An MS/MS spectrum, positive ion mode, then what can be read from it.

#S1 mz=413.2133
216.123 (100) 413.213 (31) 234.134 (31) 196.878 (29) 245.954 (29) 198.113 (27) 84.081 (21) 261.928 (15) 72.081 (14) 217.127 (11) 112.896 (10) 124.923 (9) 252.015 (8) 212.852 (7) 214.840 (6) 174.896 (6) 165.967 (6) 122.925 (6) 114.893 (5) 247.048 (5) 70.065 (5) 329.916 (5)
Small ions: 84.081 C5H10N+, 72.081 C4H10N+, 70.065 C4H8N+. Often a marker: 84.081 (lysine or pipecolate immonium); isomers are possible. Candidate ion formulas, none certain: C16H33N2O10+ (score 0.40, explains 42%). tR 14 s.

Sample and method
Sample origin: Homo sapiens
MS platform: Q Exactive
Study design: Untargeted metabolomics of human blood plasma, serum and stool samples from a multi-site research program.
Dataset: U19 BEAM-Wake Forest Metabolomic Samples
Keywords: Serum, Plasma, Fecal
MassIVE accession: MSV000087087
